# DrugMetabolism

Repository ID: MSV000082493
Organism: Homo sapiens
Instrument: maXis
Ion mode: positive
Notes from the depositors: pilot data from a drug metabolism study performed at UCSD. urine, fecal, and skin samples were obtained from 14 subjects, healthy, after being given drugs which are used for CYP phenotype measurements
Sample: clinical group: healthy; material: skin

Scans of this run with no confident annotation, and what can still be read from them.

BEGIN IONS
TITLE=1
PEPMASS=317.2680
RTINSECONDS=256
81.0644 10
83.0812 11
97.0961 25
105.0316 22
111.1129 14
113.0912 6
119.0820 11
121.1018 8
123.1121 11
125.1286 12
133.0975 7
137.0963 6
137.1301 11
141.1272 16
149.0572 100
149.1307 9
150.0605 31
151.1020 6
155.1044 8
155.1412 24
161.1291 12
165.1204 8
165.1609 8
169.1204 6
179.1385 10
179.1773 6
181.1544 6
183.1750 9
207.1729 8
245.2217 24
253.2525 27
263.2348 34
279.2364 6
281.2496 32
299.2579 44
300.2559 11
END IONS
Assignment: Ion formula C18H37O4+; adduct and structure open. Another ion of the same compound would help confirm this. Some main peaks are unassigned, so the spectrum may be mixed.

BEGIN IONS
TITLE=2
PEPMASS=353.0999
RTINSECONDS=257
233.0771 100 C11H14NaO4+
234.0781 11
351.2119 3
353.0996 82 C18H18NaO6+ precursor
END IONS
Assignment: Ion C18H18NaO6+, likely [M+Na]+ of C18H18O6; structure open. This scan alone may not settle the call.
Candidates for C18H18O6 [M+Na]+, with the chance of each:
4-(2-hydroxybenzoyl)oxybutyl 2-hydroxybenzoate, O=C(OCCCCOC(=O)c1ccccc1O)c1ccccc1O (in silico), p=14%
3-(2-hydroxybenzoyl)oxybutyl 2-hydroxybenzoate, CC(CCOC(=O)c1ccccc1O)OC(=O)c1ccccc1O, p=5%
none of these, p=81%

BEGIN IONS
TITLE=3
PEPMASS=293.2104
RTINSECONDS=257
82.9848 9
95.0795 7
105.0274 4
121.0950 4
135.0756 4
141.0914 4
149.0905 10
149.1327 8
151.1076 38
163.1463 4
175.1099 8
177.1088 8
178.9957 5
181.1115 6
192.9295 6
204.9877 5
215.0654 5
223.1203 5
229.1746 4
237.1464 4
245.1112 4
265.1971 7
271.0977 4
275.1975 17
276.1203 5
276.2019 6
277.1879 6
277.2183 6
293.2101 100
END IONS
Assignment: Ion formula C18H29O3+; adduct and structure open. This scan alone may not settle the call.

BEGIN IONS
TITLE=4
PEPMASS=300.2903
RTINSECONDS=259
122.0954 4 C8H12N+
138.0973 4
160.1842 3
163.0554 3
201.1768 3
212.1310 4
218.9834 6
227.0311 3
239.9936 4
245.0652 4
245.2094 3
246.0740 3
250.1600 6
252.2700 11 C17H34N+ (CH4O2 lost)
252.9211 4
254.0828 4
257.1082 3
259.0970 3
260.9157 3
261.0359 4
262.1076 3
263.0753 5
264.2664 15 C18H34N+ (2 H2O lost)
267.1788 4
267.1995 5
273.0434 6
282.2198 8
282.2779 100 C18H36NO+ (H2O lost)
283.0254 8
283.1767 4
283.2856 19
290.1525 6
END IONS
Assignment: Ion C18H38NO2+, likely [M+H]+ of C18H37NO2; structure open.

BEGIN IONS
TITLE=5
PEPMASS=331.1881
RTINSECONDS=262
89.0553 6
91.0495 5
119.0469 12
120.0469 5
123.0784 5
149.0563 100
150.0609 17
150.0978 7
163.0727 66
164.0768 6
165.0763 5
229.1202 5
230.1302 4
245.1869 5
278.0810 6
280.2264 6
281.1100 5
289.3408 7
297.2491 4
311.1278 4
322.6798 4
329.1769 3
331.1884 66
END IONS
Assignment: Ion formula probably C20H27O4+. This scan alone may not settle the call. Some main peaks are unassigned, so the spectrum may be mixed.

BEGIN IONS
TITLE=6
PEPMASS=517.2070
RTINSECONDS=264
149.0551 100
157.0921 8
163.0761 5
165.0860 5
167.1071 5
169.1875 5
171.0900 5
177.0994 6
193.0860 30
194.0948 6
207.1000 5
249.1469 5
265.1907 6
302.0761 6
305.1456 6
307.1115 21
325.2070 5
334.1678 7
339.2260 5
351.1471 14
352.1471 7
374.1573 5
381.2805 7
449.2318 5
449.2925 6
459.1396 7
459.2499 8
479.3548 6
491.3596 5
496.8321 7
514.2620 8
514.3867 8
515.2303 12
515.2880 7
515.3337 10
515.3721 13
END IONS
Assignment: Ion formula probably C27H33O10+. This scan alone may not settle the call. Some main peaks are unassigned, so the spectrum may be mixed.

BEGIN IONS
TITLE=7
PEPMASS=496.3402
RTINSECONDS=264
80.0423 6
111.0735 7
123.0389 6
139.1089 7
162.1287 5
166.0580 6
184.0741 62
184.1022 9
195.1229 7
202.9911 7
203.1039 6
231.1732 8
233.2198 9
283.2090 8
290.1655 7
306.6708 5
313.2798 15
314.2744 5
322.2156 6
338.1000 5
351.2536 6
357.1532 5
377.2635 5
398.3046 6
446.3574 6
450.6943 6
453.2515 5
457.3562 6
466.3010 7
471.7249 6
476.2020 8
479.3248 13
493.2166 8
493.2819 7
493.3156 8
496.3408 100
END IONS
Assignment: Ion formula probably C24H51NO7P+.

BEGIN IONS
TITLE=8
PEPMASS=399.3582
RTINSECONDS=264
296.2939 100 C19H38NO+
297.2967 12
298.2977 3
399.3568 13 C23H47N2O3+ precursor
END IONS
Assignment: Likely pendecamaine, CCCCCCCCCCCCCCCC(=O)NCCC[N+](C)(C)CC(=O)[O-] or a close isomer (C23H46N2O3, [M+H]+).
Candidates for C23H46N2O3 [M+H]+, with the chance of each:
pendecamaine, CCCCCCCCCCCCCCCC(=O)NCCC[N+](C)(C)CC(=O)[O-], p=80%
none of these, p=20%

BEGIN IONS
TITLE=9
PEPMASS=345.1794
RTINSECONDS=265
105.0294 3 C2H5N2O3+
106.0322 2
121.0932 1
134.9711 2
142.9967 2
163.0737 21 C10H11O2+
164.0784 2
165.0821 2
166.0829 3
230.2142 2
233.0515 5
259.1554 2
270.0097 2
279.2348 1
288.6840 2
289.1161 15 C15H17N2O4+ (C4H8 lost)
291.2024 2
306.1443 2
307.1280 1
307.1530 3
309.2063 2
311.0720 2
323.6566 2
327.1518 2
327.2175 2
333.1835 2
343.1834 2
343.2195 1
345.1799 100 C19H25N2O4+ precursor
END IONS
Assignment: Ion C19H25N2O4+, likely [M+H]+ of C19H24N2O4; structure open. This scan alone may not settle the call.

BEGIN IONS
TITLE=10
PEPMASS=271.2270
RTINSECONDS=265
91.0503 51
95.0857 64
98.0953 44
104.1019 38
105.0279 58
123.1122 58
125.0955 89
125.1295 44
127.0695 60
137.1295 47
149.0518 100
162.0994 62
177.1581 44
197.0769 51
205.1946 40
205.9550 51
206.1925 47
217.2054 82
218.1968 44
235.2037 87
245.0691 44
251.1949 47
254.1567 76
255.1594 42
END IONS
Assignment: Ion formula probably C16H31O3+. This scan alone may not settle the call.

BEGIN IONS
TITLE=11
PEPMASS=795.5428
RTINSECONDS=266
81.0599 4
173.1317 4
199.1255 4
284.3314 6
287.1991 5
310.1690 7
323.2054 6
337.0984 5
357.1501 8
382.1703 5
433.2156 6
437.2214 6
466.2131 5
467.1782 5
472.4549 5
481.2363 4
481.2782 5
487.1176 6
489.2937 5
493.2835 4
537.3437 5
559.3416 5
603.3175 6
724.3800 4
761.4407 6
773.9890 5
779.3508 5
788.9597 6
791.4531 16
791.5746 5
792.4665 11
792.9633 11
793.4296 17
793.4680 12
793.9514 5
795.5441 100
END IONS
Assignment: Ion formula C39H80NaO14+; adduct and structure open. Another ion of the same compound would help confirm this.

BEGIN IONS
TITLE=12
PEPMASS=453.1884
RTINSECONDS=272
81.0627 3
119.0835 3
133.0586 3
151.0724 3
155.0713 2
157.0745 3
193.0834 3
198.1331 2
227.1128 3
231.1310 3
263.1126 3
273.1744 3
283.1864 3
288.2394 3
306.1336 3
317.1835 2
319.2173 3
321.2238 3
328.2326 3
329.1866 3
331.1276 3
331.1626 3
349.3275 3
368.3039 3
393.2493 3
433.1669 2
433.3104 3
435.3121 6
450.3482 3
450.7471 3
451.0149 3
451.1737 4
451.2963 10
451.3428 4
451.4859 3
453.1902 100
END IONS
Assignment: Ion formula probably C24H30NaO7+.

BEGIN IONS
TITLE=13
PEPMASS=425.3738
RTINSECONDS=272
215.0211 2
237.1409 2
244.0887 3
265.2546 5
307.1656 4
322.3104 100 C21H40NO+
323.3135 19
324.3159 2
359.1510 2
405.2577 2
409.3295 2
423.2394 20
425.3730 17 C25H49N2O3+ precursor
END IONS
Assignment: [M+H]+ of C25H48N2O3; a weak lead is CCCCCCCCC=CCCCCCCCC(=O)NCCC[N+](C)(C)CC(=O)[O-] or something close to it.
Candidates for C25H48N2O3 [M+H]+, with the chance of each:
CCCCCCCCC=CCCCCCCCC(=O)NCCC[N+](C)(C)CC(=O)[O-], p=65%
none of these, p=35%

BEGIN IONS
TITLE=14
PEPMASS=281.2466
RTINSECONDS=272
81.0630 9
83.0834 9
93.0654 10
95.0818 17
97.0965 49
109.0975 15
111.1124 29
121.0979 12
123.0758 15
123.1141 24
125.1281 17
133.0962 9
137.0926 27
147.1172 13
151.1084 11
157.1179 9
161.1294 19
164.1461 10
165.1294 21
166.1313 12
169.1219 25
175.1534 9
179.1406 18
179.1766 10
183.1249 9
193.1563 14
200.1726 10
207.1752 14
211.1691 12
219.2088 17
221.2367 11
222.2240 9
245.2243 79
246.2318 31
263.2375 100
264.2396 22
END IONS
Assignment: Ion formula C18H33O2+; adduct and structure open. This scan alone may not settle the call. Some main peaks are unassigned, so the spectrum may be mixed.

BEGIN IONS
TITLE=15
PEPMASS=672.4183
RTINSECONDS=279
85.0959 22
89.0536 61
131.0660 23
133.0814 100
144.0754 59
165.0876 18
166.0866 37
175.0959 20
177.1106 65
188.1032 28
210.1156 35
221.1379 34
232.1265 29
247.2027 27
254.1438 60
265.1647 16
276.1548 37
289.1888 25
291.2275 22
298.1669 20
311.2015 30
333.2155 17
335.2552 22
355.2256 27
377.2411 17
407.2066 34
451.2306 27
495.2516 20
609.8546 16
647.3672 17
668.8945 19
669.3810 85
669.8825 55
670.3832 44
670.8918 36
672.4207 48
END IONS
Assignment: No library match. Formula: undetermined.

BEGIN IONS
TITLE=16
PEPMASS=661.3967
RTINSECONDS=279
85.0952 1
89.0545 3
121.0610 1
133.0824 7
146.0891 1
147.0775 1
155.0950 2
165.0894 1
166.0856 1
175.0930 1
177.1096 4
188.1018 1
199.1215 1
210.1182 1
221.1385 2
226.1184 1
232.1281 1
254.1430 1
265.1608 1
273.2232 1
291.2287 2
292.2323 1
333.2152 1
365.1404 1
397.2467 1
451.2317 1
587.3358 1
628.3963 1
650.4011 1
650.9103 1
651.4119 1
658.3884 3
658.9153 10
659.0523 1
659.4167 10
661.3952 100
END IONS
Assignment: Ion formula probably C30H61O15+.
